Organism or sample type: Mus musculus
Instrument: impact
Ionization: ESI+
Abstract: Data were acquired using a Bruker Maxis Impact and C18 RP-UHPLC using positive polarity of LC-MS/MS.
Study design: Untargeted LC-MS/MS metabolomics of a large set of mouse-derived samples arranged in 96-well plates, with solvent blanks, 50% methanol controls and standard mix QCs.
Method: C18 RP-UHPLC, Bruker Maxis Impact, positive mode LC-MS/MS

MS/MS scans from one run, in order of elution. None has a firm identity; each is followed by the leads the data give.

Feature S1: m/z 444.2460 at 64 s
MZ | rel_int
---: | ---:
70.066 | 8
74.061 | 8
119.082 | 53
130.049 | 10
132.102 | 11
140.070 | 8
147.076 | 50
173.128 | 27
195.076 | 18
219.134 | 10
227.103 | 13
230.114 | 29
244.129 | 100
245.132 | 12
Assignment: Tentative composition C19H34N5O7+. Confidence 0.57.
Assigned peaks: 70.066 C4H8N+ | 74.061 C3H8NO+ | 119.082 C4H11N2O2+ | 130.049 C5H8NO3+ | 132.102 C6H14NO2+ | 140.070 C7H10NO2+ | 147.076 C5H11N2O3+ | 173.128 C8H17N2O2+ | 195.076 C9H11N2O3+ | 219.134 C9H19N2O4+ | 227.103 C10H15N2O4+ | 230.114 C9H16N3O4+ | 244.129 C10H18N3O4+

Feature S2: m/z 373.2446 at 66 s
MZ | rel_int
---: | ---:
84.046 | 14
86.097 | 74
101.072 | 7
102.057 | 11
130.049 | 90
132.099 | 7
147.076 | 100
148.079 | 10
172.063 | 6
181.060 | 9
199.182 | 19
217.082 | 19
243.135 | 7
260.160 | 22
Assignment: Tentatively Ile-Ile-Gln, CCC(C)C(N)C(=O)NC(C(=O)NC(CCC(N)=O)C(=O)O)C(C)CC or a related isomer (C17H32N4O5, [M+H]+). Likely class: Polypeptides. Confidence 0.52.
Assigned peaks: 86.097 C5H12N+ | 101.072 C4H9N2O+ | 130.049 C5H8NO3+ | 147.076 C5H11N2O3+ | 181.060 C8H9N2O3+ | 199.182 C11H23N2O+ | 217.082 C8H13N2O5+ | 260.160 C11H22N3O4+
Possible structures for C17H32N4O5 [M+H]+ (probability): Leu-Leu-Gln, CC(C)CC(N)C(=O)NC(CC(C)C)C(=O)NC(CCC(N)=O)C(=O)O: 0.12 | Ile-Ile-Gln, CCC(C)C(N)C(=O)NC(C(=O)NC(CCC(N)=O)C(=O)O)C(C)CC: 0.09 | Leu-Ile-Gln, CCC(C)C(NC(=O)C(N)CC(C)C)C(=O)NC(CCC(N)=O)C(=O)O: 0.08 | Ile-Leu-Gln, CCC(C)C(N)C(=O)NC(CC(C)C)C(=O)NC(CCC(N)=O)C(=O)O: 0.07 | other: 0.64

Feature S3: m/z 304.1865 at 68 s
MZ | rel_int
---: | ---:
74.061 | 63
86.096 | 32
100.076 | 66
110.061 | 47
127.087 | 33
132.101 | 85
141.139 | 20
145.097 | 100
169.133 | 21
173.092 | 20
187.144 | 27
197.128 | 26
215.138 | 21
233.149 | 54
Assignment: Tentative composition C13H26N3O5+. A better scan would help confirm this. Confidence 0.70.
Assigned peaks: 74.061 C3H8NO+ | 86.096 C5H12N+ | 100.076 C5H10NO+ | 110.061 C6H8NO+ | 127.087 C6H11N2O+ | 132.101 C6H14NO2+ | 141.139 C8H17N2+ | 145.097 C6H13N2O2+ | 169.133 C9H17N2O+ | 173.092 C7H13N2O3+ | 187.144 C9H19N2O2+ | 197.128 C10H17N2O2+ | 215.138 C10H19N2O3+ (loss of C3H7NO2) | 233.149 C10H21N2O4+ (loss of C3H5NO)
Possible structures for C13H25N3O5 [M+H]+ (probability): Ala-Thr-Leu, CC(C)CC(NC(=O)C(NC(=O)C(C)N)C(C)O)C(=O)O: 0.11 | Ala-Thr-Ile, CCC(C)C(NC(=O)C(NC(=O)C(C)N)C(C)O)C(=O)O: 0.04 | other: 0.85

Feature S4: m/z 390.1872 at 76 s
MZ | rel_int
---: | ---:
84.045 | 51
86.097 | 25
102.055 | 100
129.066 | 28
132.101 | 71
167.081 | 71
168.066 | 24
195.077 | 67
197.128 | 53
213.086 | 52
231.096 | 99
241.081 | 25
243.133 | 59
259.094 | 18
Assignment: Tentatively Glu-Glu-Ile, CCC(C)C(NC(=O)C(CCC(=O)O)NC(=O)C(N)CCC(=O)O)C(=O)O or a related isomer (C16H27N3O8, [M+H]+). Confidence 0.52.
Assigned peaks: 84.045 C4H6NO+ | 86.097 C5H12N+ | 102.055 C4H8NO2+ | 129.066 C5H9N2O2+ | 132.101 C6H14NO2+ | 167.081 C8H11N2O2+ | 168.066 C8H10NO3+ | 195.077 C9H11N2O3+ | 197.128 C10H17N2O2+ | 213.086 C9H13N2O4+ | 231.096 C9H15N2O5+ | 241.081 C10H13N2O5+ | 243.133 C11H19N2O4+
Possible structures for C16H27N3O8 [M+H]+ (probability): Glu-Glu-Leu, CC(C)CC(NC(=O)C(CCC(=O)O)NC(=O)C(N)CCC(=O)O)C(=O)O: 0.30 | Glu-Glu-Ile, CCC(C)C(NC(=O)C(CCC(=O)O)NC(=O)C(N)CCC(=O)O)C(=O)O: 0.08 | other: 0.62

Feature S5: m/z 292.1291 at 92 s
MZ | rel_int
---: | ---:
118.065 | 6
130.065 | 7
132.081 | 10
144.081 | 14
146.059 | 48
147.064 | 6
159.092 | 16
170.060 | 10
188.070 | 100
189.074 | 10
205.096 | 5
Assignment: Tentatively NC(CO)C(=O)NC(Cc1c[nH]c2ccccc12)C(=O)O or a related isomer (C14H17N3O4, [M+H]+). Likely class: Carboxylic acids and derivatives. Confidence 0.68.
Assigned peaks: 118.065 C8H8N+ | 130.065 C9H8N+ | 132.081 C9H10N+ | 144.081 C10H10N+ | 146.059 C9H8NO+ | 159.092 C10H11N2+ | 170.060 C11H8NO+ | 188.070 C11H10NO2+ | 205.096 C11H13N2O2+ (loss of C3H5NO2)
Possible structures for C14H17N3O4 [M+H]+ (probability): NC(CO)C(=O)NC(Cc1c[nH]c2ccccc12)C(=O)O: 0.68 | other: 0.32

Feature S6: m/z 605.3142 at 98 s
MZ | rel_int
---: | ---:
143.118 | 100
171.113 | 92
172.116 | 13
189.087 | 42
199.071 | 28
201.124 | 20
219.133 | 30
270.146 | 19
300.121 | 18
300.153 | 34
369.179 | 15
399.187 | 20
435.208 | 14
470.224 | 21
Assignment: Ion C25H45N6O11+, likely [M+H]+ of C25H44N6O11; structure open. Confidence 0.83.
Assigned peaks: 143.118 C7H15N2O+ | 171.113 C8H15N2O2+ | 201.124 C9H17N2O3+ | 369.179 C16H25N4O6+ | 470.224 C20H32N5O8+

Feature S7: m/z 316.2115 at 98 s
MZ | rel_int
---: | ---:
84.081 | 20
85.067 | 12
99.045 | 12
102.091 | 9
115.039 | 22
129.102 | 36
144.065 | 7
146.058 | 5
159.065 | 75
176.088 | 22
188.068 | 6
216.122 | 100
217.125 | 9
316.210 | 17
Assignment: [M+H]+ of C16H29NO5; best candidate, uncertain: COC(=O)CCC(=O)OCCN1C(C)(C)CC(O)CC1(C)C. Confidence 0.63.
Assigned peaks: 84.081 C5H10N+ | 99.045 C5H7O2+ | 102.091 C5H12NO+ | 115.039 C5H7O3+ | 144.065 C6H10NO3+ | 146.058 C9H8NO+ | 159.065 C7H11O4+ | 216.122 C10H18NO4+ | 316.210 C16H30NO5+ (precursor)
Possible structures for C16H29NO5 [M+H]+ (probability): COC(=O)CCC(=O)OCCN1C(C)(C)CC(O)CC1(C)C: 0.63 | C=C(CC(=O)OC)OOCCN1C(C)(C)CC(O)CC1(C)C: 0.06 | COC(=O)CCC(=O)OCCN1C(C)(C)CCC(O)C1(C)C: 0.03 | other: 0.28

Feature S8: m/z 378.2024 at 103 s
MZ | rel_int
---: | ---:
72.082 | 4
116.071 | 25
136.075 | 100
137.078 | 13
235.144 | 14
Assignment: Likely Tyr-Val-Pro, CC(C)C(NC(=O)C(N)Cc1ccc(O)cc1)C(=O)N1CCCC1C(=O)O or a close isomer (C19H27N3O5, [M+H]+). Confidence 0.79.
Assigned peaks: 72.082 C4H10N+ | 116.071 C5H10NO2+ | 136.075 C8H10NO+ | 235.144 C13H19N2O2+
Possible structures for C19H27N3O5 [M+H]+ (probability): Tyr-Val-Pro, CC(C)C(NC(=O)C(N)Cc1ccc(O)cc1)C(=O)N1CCCC1C(=O)O: 0.79 | other: 0.21

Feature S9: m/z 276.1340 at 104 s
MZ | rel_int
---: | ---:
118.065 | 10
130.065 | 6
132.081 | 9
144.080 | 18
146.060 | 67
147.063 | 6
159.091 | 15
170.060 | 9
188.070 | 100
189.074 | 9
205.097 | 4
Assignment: Likely Alanyl-tryptophan, CC(N)C(=O)NC(Cc1c[nH]c2ccccc12)C(=O)O or a close isomer (C14H17N3O3, [M+H]+). Likely class: Carboxylic acids and derivatives. Confidence 0.71.
Assigned peaks: 118.065 C8H8N+ | 130.065 C9H8N+ | 132.081 C9H10N+ | 144.080 C10H10N+ | 146.060 C9H8NO+ | 159.091 C10H11N2+ | 170.060 C11H8NO+ | 188.070 C11H10NO2+ (loss of C3H8N2O) | 205.097 C11H13N2O2+ (loss of C3H5NO)
Possible structures for C14H17N3O3 [M+H]+ (probability): Alanyl-tryptophan, CC(N)C(=O)NC(Cc1c[nH]c2ccccc12)C(=O)O: 0.71 | other: 0.29

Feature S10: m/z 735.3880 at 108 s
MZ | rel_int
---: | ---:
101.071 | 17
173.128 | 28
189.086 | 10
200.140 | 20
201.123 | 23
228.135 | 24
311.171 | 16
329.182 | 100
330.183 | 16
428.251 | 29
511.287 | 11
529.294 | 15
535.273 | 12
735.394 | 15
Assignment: Tentative composition C30H55N8O13+. Confidence 0.65.
Assigned peaks: 101.071 C4H9N2O+ | 173.128 C8H17N2O2+ | 200.140 C9H18N3O2+ | 201.123 C9H17N2O3+ | 735.394 C30H55N8O13+ (precursor)

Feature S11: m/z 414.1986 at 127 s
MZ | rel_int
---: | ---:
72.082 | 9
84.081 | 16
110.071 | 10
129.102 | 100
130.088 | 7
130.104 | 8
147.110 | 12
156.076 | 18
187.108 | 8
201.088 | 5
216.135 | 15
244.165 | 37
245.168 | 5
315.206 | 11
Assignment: Tentative composition C17H28N5O7+. This spectrum alone may not be enough to confirm it. Confidence 0.58.
Assigned peaks: 72.082 C4H10N+ | 84.081 C5H10N+ | 110.071 C5H8N3+ | 156.076 C6H10N3O2+ | 187.108 C8H15N2O3+ | 201.088 C8H13N2O4+ | 244.165 C11H22N3O3+

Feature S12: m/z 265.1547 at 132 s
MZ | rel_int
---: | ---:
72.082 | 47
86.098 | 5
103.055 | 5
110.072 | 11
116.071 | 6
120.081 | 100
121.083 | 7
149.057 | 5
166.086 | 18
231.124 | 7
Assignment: Ion C14H21N2O3+, likely [M+H]+ of C14H20N2O3; structure open. Likely class: Carboxylic acids and derivatives. Confidence 0.98.
Assigned peaks: 72.082 C4H10N+ | 103.055 C8H7+ | 116.071 C5H10NO2+ | 166.086 C9H12NO2+ (loss of C5H9NO)
Possible structures for C14H20N2O3 [M+H]+ (probability): Valylphenylalanine, CC(C)C(N)C(=O)NC(Cc1ccccc1)C(=O)O: 0.10 | other: 0.90

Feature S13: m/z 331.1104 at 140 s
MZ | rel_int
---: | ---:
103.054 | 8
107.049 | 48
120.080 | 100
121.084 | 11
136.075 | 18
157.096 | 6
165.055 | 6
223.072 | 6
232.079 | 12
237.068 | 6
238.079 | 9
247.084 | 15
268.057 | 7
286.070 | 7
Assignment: Ion C17H19N2O3S+, likely [M+H]+ of C17H18N2O3S; structure open. Confidence 0.77.
Assigned peaks: 103.054 C8H7+ | 107.049 C7H7O+ | 136.075 C8H10NO+ | 157.096 C7H13N2O2+ | 165.055 C9H9O3+ | 232.079 C13H14NOS+ (loss of C4H5NO2) | 237.068 C11H13N2O2S+ (loss of C6H6O) | 247.084 C16H11N2O+ (loss of CH8O2S)

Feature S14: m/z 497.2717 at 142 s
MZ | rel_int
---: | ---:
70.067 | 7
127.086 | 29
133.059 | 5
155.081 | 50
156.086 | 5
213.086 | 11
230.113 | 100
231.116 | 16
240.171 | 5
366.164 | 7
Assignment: Tentatively CCC(C)C(NC(=O)C1CCCN1C(=O)CN)C(=O)N1CCCC1C(=O)NC(CC(N)=O)C(=O)O or a related isomer (C22H36N6O7, [M+H]+). Confidence 0.52.
Assigned peaks: 70.067 C4H8N+ | 127.086 C6H11N2O+ | 133.059 C4H9N2O3+ | 155.081 C7H11N2O2+ | 230.113 C9H16N3O4+ | 240.171 C12H22N3O2+ | 366.164 C17H24N3O6+
Possible structures for C22H36N6O7 [M+H]+ (probability): CCC(C)C(NC(=O)C1CCCN1C(=O)CN)C(=O)N1CCCC1C(=O)NC(CC(N)=O)C(=O)O: 0.30 | CC(C)CC(NC(=O)C1CCCN1C(=O)CN)C(=O)N1CCCC1C(=O)NC(CC(N)=O)C(=O)O (in silico): 0.10 | other: 0.60

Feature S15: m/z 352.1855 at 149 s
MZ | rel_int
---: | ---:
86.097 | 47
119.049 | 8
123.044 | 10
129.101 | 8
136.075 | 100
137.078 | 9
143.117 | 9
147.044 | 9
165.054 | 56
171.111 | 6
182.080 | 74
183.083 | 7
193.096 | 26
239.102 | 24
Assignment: Tentatively Leu-Gly-Tyr, CC(C)CC(N)C(=O)NCC(=O)NC(Cc1ccc(O)cc1)C(=O)O or a related isomer (C17H25N3O5, [M+H]+). Confidence 0.51.
Assigned peaks: 86.097 C5H12N+ | 119.049 C8H7O+ | 123.044 C7H7O2+ | 136.075 C8H10NO+ | 143.117 C7H15N2O+ | 147.044 C9H7O2+ | 165.054 C9H9O3+ | 171.111 C8H15N2O2+ | 182.080 C9H12NO3+ | 193.096 C10H13N2O2+ | 239.102 C11H15N2O4+
Possible structures for C17H25N3O5 [M+H]+ (probability): Leu-Gly-Tyr, CC(C)CC(N)C(=O)NCC(=O)NC(Cc1ccc(O)cc1)C(=O)O: 0.51 | Ile-Gly-Tyr, CCC(C)C(N)C(=O)NCC(=O)NC(Cc1ccc(O)cc1)C(=O)O: 0.07 | Gly-Leu-Tyr, CC(C)CC(NC(=O)CN)C(=O)NC(Cc1ccc(O)cc1)C(=O)O: 0.04 | other: 0.38

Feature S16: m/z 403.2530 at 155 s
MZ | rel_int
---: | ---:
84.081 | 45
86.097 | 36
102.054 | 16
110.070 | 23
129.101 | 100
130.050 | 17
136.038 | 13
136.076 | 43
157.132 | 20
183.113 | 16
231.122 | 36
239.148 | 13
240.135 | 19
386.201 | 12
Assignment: Ion C18H35N4O6+, likely [M+H]+ of C18H34N4O6; structure open. A better scan would help confirm this. Confidence 0.81.
Assigned peaks: 84.081 C5H10N+ | 86.097 C5H12N+ | 102.054 C4H8NO2+ | 110.070 C5H8N3+ | 130.050 C5H8NO3+ | 136.038 C7H6NO2+ | 136.076 C8H10NO+ | 157.132 C8H17N2O+ | 183.113 C9H15N2O2+ | 231.122 C11H19O5+ | 240.135 C11H18N3O3+

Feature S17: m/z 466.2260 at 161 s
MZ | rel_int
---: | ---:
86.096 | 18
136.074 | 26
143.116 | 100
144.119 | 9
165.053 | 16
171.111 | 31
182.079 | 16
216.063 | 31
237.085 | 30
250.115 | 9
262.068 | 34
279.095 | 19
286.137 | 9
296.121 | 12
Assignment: Ion C21H32N5O7+, likely [M+H]+ of C21H31N5O7; structure open. A better scan would help confirm this. Confidence 0.78.
Assigned peaks: 86.096 C5H12N+ | 136.074 C8H10NO+ | 143.116 C7H15N2O+ | 165.053 C9H9O3+ | 171.111 C8H15N2O2+
Possible structures for C21H31N5O7 [M+H]+ (probability): CC(C)CC(NC(=O)CN)C(=O)NC(CC(N)=O)C(=O)NC(Cc1ccc(O)cc1)C(=O)O (in silico): 0.12 | other: 0.88

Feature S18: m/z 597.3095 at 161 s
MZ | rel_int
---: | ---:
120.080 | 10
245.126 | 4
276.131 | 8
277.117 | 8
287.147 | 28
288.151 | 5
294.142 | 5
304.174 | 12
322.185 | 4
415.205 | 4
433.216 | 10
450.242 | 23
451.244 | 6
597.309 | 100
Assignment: Ion C29H41N8O6+, likely [M+H]+ of C29H40N8O6; structure open. Likely class: Polypeptides. A better scan would help confirm this. Confidence 0.86.
Possible structures for C29H40N8O6 [M+H]+ (probability): N=C(N)NCCCC(NC(=O)C(N)Cc1ccccc1)C(=O)NC(CCC(N)=O)C(=O)NC(Cc1ccccc1)C(=O)O (in silico): 0.19 | other: 0.81

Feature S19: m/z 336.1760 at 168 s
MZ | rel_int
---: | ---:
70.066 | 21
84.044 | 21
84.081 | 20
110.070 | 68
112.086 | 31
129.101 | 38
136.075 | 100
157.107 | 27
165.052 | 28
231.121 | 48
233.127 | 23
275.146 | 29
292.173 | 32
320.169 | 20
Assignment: Tentative composition C18H26NO5+. A better scan would help confirm this.

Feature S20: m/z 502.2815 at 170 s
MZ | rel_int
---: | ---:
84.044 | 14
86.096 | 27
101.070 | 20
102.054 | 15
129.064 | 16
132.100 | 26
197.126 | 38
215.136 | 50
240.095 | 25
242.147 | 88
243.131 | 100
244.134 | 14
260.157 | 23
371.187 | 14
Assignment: Tentative composition C22H40N5O8+. A better scan would help confirm this. Confidence 0.64.
Assigned peaks: 84.044 C4H6NO+ | 86.096 C5H12N+ | 101.070 C4H9N2O+ | 102.054 C4H8NO2+ | 260.157 C11H22N3O4+ | 371.187 C16H27N4O6+

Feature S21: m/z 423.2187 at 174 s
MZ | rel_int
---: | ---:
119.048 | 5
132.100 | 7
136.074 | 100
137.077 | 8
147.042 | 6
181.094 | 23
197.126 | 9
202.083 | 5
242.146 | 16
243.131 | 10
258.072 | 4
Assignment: Ion C20H31N4O6+, likely [M+H]+ of C20H30N4O6; structure open. A better scan would help confirm this. Confidence 0.80.
Assigned peaks: 242.146 C11H20N3O3+ | 258.072 C9H12N3O6+
Possible structures for C20H30N4O6 [M+H]+ (probability): Tyr-Gln-Leu, CC(C)CC(NC(=O)C(CCC(N)=O)NC(=O)C(N)Cc1ccc(O)cc1)C(=O)O: 0.25 | Tyr-Gln-Ile, CCC(C)C(NC(=O)C(CCC(N)=O)NC(=O)C(N)Cc1ccc(O)cc1)C(=O)O: 0.08 | other: 0.67

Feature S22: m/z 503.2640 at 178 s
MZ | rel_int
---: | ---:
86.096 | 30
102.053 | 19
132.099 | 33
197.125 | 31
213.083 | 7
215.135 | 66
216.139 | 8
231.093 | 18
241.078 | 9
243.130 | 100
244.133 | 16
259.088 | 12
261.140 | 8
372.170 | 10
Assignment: Tentative composition C22H39N4O9+. A better scan would help confirm this. Confidence 0.73.
Assigned peaks: 86.096 C5H12N+ | 197.125 C5H17N4O4+ | 213.083 C4H13N4O6+ | 243.130 C6H19N4O6+ | 261.140 C18H17N2+
Possible structures for C22H38N4O9 [M+H]+ (probability): CC(C)CC(N)C(=O)NC(CCC(=O)O)C(=O)NC(CCC(=O)O)C(=O)NC(CC(C)C)C(=O)O: 0.21 | other: 0.79

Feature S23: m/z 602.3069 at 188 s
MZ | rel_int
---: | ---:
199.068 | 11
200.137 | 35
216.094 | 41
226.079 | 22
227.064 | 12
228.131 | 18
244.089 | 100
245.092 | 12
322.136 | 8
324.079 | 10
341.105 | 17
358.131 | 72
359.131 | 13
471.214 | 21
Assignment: Ion C25H44N7O10+, likely [M+H]+ of C25H43N7O10; structure open. A better scan would help confirm this. Confidence 0.76.
Assigned peaks: 228.131 C5H18N5O5+ | 471.214 C19H31N6O8+
Possible structures for C25H43N7O10 [M+H]+ (probability): CC(C)CC(NC(=O)C(CC(C)C)NC(=O)C(CC(N)=O)NC(=O)C(CCC(=O)O)NC(=O)C(N)CC(N)=O)C(=O)O: 0.13 | other: 0.87

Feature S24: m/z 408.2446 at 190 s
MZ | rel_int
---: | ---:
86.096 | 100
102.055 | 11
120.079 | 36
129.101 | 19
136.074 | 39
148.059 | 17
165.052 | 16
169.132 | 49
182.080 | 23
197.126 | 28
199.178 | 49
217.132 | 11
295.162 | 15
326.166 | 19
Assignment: Ion C21H34N3O5+, likely [M+H]+ of C21H33N3O5; structure open. A better scan would help confirm this. Confidence 0.75.
Assigned peaks: 86.096 C5H12N+ | 102.055 C4H8NO2+ | 136.074 C8H10NO+ | 148.059 C5H10NO4+ | 169.132 C9H17N2O+ | 182.080 C9H12NO3+ | 197.126 C10H17N2O2+ | 199.178 C11H23N2O+ | 217.132 C13H17N2O+ | 295.162 C15H23N2O4+ | 326.166 C15H24N3O5+ (loss of C6H10)
Possible structures for C21H33N3O5 [M+H]+ (probability): Ile-Ile-Tyr, CCC(C)C(N)C(=O)NC(C(=O)NC(Cc1ccc(O)cc1)C(=O)O)C(C)CC: 0.10 | Ile-Leu-Tyr, CCC(C)C(N)C(=O)NC(CC(C)C)C(=O)NC(Cc1ccc(O)cc1)C(=O)O: 0.06 | Leu-Leu-Tyr, CC(C)CC(N)C(=O)NC(CC(C)C)C(=O)NC(Cc1ccc(O)cc1)C(=O)O: 0.05 | Leu-Ile-Tyr, CCC(C)C(NC(=O)C(N)CC(C)C)C(=O)NC(Cc1ccc(O)cc1)C(=O)O: 0.04 | other: 0.75

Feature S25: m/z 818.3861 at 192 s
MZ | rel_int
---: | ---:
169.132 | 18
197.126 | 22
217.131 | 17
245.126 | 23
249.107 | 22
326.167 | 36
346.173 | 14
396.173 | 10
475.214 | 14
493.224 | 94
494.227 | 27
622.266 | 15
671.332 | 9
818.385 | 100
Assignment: Ion C38H56N7O13+, likely [M+H]+ of C38H55N7O13; structure open. Confidence 0.87.
Possible structures for C38H55N7O13 [M+H]+ (probability): CC(C)C(NC(=O)C1CCCN1)C(=O)NC(CCC(=O)O)C(=O)N1CCCC1C(=O)NC(Cc1ccccc1)C(=O)NC(C(=O)NC(CCC(=O)O)C(=O)O)C(C)O (in silico): 0.19 | other: 0.81

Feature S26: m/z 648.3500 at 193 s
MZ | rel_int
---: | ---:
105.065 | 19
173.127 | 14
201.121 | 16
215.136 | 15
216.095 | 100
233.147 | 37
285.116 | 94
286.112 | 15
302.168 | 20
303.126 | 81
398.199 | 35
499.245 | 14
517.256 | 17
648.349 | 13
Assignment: Ion C27H50N7O11+, likely [M+H]+ of C27H49N7O11; structure open. Confidence 0.88.
Assigned peaks: 105.065 C3H9N2O2+ | 233.147 C10H21N2O4+ | 499.245 C21H35N6O8+ | 517.256 C21H37N6O9+ | 648.349 C27H50N7O11+ (precursor)

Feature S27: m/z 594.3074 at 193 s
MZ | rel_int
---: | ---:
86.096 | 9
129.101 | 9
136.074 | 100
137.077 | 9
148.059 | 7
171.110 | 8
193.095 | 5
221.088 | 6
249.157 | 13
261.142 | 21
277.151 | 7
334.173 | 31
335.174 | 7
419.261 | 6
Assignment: Ion C28H44N5O9+, likely [M+H]+ of C28H43N5O9; structure open. A better scan would help confirm this. Confidence 0.76.
Assigned peaks: 86.096 C5H12N+ | 193.095 C10H13N2O2+ | 221.088 C6H13N4O5+ | 261.142 C11H21N2O5+

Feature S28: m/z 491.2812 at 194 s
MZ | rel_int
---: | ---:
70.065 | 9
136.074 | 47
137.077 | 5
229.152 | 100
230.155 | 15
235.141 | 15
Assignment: Tentative composition C25H39N4O6+. Confidence 0.87.
Assigned peaks: 70.065 C4H8N+ | 229.152 C11H21N2O3+

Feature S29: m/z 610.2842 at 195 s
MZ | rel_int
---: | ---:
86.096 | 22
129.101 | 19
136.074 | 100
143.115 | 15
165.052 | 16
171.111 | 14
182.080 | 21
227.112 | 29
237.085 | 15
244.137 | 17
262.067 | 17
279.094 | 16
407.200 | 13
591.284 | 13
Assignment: Tentatively CC(C)C(NC(=O)C1CCCN1)C(=O)NC(CCC(=O)O)C(=O)N1CCCC1C(=O)NC(Cc1ccccc1)C(=O)O or a related isomer (C29H41N5O8, [M+Na]+). This ion alone may not settle the call. Confidence 0.60.
Assigned peaks: 86.096 C5H12N+ | 165.052 C7H10NaO3+ | 244.137 C7H19N5NaO3+
